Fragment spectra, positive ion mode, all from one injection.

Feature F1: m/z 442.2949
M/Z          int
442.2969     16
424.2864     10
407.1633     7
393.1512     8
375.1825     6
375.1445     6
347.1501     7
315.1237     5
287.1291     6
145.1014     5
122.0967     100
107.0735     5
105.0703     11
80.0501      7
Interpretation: Ion formula probably C27H40NO4+. Estimated probability 0.90. Eluted at 7.4 min.

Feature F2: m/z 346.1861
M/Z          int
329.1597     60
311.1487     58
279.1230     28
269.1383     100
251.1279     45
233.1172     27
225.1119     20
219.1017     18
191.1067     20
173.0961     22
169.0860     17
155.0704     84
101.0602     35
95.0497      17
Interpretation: Likely formula C16H24O7 ([M+NH4]+, ion C16H28NO7+). Estimated probability 1.00. Eluted at 6.8 min.

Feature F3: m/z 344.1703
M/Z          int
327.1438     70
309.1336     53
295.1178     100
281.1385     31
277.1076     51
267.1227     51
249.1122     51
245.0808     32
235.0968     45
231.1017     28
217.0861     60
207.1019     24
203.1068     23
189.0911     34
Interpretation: Likely formula C16H22O7 ([M+NH4]+, ion C16H26NO7+). Estimated probability 0.99. Eluted at 6.3 min.

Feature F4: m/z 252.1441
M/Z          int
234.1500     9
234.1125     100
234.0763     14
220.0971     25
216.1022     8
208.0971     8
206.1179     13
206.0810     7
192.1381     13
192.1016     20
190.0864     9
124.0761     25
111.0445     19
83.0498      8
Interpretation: Ion formula probably C10H22NO6+. Another ion of the same compound would help confirm this. Eluted at 1.3 min.

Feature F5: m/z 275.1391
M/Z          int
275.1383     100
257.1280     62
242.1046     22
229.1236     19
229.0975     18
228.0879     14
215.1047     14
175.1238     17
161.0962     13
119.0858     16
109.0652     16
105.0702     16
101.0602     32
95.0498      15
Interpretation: Ion formula probably C15H19N2O3+. Estimated probability 0.54. Eluted at 4.8 min.

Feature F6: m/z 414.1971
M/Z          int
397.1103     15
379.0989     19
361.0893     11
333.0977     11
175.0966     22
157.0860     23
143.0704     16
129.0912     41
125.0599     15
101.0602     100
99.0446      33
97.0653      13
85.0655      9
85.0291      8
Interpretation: Ion formula probably C16H32NO11+. Estimated probability 0.88. Eluted at 2.4 min.

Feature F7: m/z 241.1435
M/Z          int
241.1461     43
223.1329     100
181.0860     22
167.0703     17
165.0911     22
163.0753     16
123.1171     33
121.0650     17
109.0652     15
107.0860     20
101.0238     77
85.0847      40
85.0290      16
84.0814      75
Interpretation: Precursor loses H2O to 223.1329. Fragments with one fitting formula: 123.1171 C9H15+, 121.0650 C8H9O+, 109.0652 C7H9O+, 107.0860 C8H11+, 101.0238 C4H5O3+, 85.0290 C4H5O2+, 84.0814 C5H10N+. Possible markers: 84.0814 (lysine or pipecolate immonium). Eluted at 4.4 min.

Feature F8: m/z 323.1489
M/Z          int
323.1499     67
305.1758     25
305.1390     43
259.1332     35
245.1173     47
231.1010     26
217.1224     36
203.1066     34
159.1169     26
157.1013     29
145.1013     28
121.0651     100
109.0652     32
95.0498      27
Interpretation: Likely formula C17H22O6 ([M+H]+, ion C17H23O6+). Estimated probability 0.89. Eluted at 6.0 min.

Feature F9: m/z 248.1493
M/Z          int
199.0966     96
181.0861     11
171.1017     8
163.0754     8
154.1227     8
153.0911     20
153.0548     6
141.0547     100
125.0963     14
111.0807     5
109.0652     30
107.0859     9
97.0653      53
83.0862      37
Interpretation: Likely formula C11H18O5 ([M+NH4]+, ion C11H22NO5+). Estimated probability 0.99. Eluted at 4.7 min.

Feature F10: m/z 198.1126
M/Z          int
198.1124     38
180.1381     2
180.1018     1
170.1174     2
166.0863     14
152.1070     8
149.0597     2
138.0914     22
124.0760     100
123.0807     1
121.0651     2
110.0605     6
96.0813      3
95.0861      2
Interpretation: Likely formula C10H15NO3 ([M+H]+, ion C10H16NO3+). Estimated probability 0.73. Eluted at 5.0 min.

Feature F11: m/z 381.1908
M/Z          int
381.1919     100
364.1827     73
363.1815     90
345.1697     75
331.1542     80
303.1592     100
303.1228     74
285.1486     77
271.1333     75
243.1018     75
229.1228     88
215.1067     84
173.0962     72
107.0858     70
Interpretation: Likely formula C20H28O7 ([M+H]+, ion C20H29O7+). Estimated probability 0.95. Eluted at 7.4 min.

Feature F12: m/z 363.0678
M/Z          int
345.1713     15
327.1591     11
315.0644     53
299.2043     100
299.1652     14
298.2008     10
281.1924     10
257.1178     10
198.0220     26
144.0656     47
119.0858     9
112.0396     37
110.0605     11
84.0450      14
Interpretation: Fragments with one fitting formula: 119.0858 C9H11+, 112.0396 C5H6NO2+, 110.0605 C6H8NO+, 84.0450 C4H6NO+. Eluted at 6.2 min.

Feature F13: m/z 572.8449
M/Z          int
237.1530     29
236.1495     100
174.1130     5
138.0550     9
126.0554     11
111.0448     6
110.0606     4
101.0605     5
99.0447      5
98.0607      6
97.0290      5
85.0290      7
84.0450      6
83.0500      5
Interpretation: Fragments with one fitting formula: 174.1130 C8H16NO3+, 126.0554 C6H8NO2+, 111.0448 C6H7O2+, 99.0447 C5H7O2+, 98.0607 C5H8NO+, 97.0290 C5H5O2+, 85.0290 C4H5O2+, 84.0450 C4H6NO+. Eluted at 0.6 min.

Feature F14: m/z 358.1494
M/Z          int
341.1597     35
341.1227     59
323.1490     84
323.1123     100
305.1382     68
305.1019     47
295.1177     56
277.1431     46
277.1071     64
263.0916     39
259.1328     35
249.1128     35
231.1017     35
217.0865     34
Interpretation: Likely formula C16H20O8 ([M+NH4]+, ion C16H24NO8+). Eluted at 4.7 min.

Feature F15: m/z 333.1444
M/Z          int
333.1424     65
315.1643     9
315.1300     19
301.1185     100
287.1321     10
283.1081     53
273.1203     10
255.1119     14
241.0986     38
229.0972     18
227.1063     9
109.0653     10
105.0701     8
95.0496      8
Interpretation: Precursor loses CH4O to 301.1185. Fragments with one fitting formula: 109.0653 C7H9O+, 105.0701 C8H9+, 95.0496 C6H7O+. Eluted at 4.6 min.

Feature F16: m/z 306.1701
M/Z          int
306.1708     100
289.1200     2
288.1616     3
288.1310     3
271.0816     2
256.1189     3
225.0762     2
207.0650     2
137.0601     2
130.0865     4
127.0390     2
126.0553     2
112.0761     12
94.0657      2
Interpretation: Ion formula probably C17H24NO4+. Estimated probability 0.69. Eluted at 1.1 min.

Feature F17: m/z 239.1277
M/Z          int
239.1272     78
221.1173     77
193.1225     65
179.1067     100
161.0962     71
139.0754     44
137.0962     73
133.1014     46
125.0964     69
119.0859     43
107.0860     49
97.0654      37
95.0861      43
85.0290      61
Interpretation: Precursor loses H2O to 221.1173, CH2O2 to 193.1225, C2H4O2 to 179.1067, C5H8O4 to 107.0860. Fragments with one fitting formula: 137.0962 C9H13O+, 125.0964 C8H13O+, 119.0859 C9H11+, 107.0860 C8H11+, 97.0654 C6H9O+, 95.0861 C7H11+, 85.0290 C4H5O2+. Eluted at 6.1 min.

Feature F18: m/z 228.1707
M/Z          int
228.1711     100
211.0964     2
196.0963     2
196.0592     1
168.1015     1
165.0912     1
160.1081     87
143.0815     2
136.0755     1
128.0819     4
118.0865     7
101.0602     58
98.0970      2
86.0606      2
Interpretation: Likely formula C11H21N3O2 ([M+H]+, ion C11H22N3O2+). Likely class: Fatty Acyls. Estimated probability 0.88. Eluted at 4.7 min.
Possible structures for C11H21N3O2 [M+H]+ (probability): 14% COC(=O)CCCN(CC=C(C)C)C(=N)N (in silico); 86% not listed

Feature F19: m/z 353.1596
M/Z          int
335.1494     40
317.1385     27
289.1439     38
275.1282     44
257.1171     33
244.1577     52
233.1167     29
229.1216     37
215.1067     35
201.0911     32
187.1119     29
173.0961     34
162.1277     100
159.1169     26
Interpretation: Likely formula C18H24O7 ([M+H]+, ion C18H25O7+). Estimated probability 0.93. Eluted at 6.0 min.

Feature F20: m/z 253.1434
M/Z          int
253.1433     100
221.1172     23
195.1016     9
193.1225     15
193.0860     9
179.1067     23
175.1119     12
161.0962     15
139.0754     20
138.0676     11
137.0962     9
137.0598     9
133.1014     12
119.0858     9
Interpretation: Likely formula C14H20O4 ([M+H]+, ion C14H21O4+). Estimated probability 0.85. Eluted at 7.3 min.

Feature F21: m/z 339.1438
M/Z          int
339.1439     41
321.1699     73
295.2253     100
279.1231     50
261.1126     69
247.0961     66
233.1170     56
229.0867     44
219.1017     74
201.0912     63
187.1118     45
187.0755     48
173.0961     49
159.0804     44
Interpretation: Likely formula C17H22O7 ([M+H]+, ion C17H23O7+). Estimated probability 0.86. Eluted at 7.1 min.

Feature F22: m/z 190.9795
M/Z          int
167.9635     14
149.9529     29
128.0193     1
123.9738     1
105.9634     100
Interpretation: Likely inorganic or metal-containing ion. Estimated probability 0.80. Eluted at 0.5 min.

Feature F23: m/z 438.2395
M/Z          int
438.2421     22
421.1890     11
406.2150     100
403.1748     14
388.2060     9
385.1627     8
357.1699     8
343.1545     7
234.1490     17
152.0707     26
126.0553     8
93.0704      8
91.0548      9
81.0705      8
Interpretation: Precursor loses CH4O to 406.2150. Fragments with one fitting formula: 126.0553 C6H8NO2+, 93.0704 C7H9+, 91.0548 C7H7+, 81.0705 C6H9+. Eluted at 6.7 min.

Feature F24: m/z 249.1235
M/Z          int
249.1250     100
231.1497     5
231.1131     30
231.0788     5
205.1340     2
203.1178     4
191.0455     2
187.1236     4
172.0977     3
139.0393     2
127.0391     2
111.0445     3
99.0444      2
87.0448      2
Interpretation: The ion is C13H17N2O3+. This scan alone may not settle the call. Estimated probability 0.92. Eluted at 1.1 min.

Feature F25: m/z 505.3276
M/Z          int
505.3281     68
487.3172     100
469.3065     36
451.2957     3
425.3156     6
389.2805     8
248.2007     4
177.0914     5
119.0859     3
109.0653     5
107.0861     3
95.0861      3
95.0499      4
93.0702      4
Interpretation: Likely formula C28H44N2O6 ([M+H]+, ion C28H45N2O6+). Estimated probability 0.87. Eluted at 7.3 min.

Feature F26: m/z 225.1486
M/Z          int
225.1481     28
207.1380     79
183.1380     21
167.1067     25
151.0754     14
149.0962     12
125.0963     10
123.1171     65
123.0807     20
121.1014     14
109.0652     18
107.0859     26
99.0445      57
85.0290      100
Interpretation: Likely formula C13H20O3 ([M+H]+, ion C13H21O3+). Estimated probability 0.84. Eluted at 5.2 min.

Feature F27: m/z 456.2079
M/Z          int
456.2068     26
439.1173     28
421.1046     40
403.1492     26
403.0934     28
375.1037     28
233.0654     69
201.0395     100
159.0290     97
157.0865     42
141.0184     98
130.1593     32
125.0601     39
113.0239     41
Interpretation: Ion formula probably C18H34NO12+. Estimated probability 0.81. Eluted at 3.0 min.

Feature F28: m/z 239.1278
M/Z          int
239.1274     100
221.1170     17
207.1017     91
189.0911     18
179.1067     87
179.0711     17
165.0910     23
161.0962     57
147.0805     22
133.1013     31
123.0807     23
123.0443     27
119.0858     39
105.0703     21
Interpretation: Likely formula C13H18O4 ([M+H]+, ion C13H19O4+). Estimated probability 0.87. Eluted at 7.0 min.

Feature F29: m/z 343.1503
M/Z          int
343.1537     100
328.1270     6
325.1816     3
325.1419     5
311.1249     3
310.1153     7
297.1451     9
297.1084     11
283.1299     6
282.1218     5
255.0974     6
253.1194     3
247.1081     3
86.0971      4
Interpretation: Precursor loses H2O to 325.1419, CH2O2 to 297.1451, C2H6O to 297.1084, C2H4O2 to 283.1299. Fragments with one fitting formula: 86.0971 C5H12N+. Possible markers: 86.0971 (leucine or isoleucine immonium). Eluted at 0.6 min.

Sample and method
Source given for the study: environmental samples
Instrument: Q Exactive
Sample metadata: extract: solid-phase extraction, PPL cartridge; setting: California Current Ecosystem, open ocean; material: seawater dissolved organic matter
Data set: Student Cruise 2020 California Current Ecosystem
